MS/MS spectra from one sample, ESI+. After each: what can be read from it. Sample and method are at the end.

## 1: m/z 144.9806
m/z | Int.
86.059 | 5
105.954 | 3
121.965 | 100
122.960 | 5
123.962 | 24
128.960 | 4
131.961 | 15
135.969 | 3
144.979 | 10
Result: Ion formula probably C2H7ClO3P+. A better scan would help confirm this. Much of the strong signal is not assigned to this ion. RT = 512 s

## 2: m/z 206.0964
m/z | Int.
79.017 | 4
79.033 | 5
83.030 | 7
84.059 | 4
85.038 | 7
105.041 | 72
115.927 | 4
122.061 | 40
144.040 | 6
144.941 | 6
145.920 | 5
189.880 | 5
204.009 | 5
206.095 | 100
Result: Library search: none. No formula scored well. Fragments with one fitting formula: 85.038 C3H5N2O+. RT = 328 s

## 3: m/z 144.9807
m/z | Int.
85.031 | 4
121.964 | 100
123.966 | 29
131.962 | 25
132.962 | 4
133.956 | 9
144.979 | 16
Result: Reads as inorganic or metal-containing ion. A better scan would help confirm this. Confidence 0.78. RT = 544 s

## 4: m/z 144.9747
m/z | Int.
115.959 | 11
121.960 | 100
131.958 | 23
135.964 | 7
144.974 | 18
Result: Reads as inorganic or metal-containing ion. Confidence 0.80. RT = 480 s

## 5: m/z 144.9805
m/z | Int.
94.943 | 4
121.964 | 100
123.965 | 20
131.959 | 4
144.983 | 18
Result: Ion formula probably C2H7ClO3P+. A better scan would help confirm this. Much of the strong signal is not assigned to this ion. RT = 510 s

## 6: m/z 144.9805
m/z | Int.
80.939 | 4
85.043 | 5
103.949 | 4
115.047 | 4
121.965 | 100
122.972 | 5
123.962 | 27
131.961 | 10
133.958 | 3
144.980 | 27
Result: Reads as inorganic or metal-containing ion. Confidence 0.80. RT = 545 s

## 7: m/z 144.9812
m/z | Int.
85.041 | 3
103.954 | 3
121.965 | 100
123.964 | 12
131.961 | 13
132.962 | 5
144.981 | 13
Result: Reads as inorganic or metal-containing ion. Confidence 0.80. RT = 576 s

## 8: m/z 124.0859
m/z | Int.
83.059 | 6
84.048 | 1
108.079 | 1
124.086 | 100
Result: Composition C6H10N3+; not identified further. A better scan would help confirm this. Confidence 0.94. RT = 561 s.
Annotated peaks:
124.086: C6H10N3+ precursor
83.059: C4H7N2+ loss of C2H3N

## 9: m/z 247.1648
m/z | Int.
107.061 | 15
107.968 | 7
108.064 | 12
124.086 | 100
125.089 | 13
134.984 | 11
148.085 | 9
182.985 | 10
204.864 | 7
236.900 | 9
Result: Ion formula probably C12H19N6+. A better scan would help confirm this. Confidence 0.88. RT = 514 s.
Annotated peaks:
148.085: C8H10N3+ loss of C4H9N3
124.086: C6H10N3+
107.061: C6H7N2+

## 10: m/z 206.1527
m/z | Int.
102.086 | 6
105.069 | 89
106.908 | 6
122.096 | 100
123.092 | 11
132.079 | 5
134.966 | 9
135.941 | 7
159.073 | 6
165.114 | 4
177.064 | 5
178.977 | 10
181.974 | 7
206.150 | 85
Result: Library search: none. Formula candidates: C13H20NO+ 0.42. RT = 522 s

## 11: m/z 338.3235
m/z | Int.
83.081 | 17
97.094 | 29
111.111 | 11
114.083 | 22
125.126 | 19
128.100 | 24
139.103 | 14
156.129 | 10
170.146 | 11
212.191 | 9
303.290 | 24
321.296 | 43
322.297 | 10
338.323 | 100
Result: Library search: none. No formula scored well. Losses from the precursor: NH3 to 321.296. RT = 472 s

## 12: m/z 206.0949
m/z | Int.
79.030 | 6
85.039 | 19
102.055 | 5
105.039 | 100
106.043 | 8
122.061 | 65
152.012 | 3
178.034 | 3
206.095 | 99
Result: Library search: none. No formula scored well. Fragments with one fitting formula: 102.055 C4H8NO2+, 85.039 C3H5N2O+. RT = 323 s

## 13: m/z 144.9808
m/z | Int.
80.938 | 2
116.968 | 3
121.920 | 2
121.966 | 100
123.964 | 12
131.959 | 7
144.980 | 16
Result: Reads as inorganic or metal-containing ion. Confidence 0.80. RT = 575 s

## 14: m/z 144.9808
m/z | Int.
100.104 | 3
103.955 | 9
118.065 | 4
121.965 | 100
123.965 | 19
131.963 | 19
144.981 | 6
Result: Reads as inorganic or metal-containing ion. Confidence 0.80. RT = 543 s

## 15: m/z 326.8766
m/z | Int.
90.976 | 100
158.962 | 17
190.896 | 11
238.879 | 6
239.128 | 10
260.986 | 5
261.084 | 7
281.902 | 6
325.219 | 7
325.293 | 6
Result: Reads as salt cluster ion (C2H6O6Cl2Na4K+). Confidence 0.97. RT = 598 s

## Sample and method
Study organism: Escherichia coli
Acquired on: maXis 4G
Extract: solid-phase extraction, methanol eluate
Material: culture supernatant
Medium: tryptic soy broth
Dataset: AMG Bloom Attack
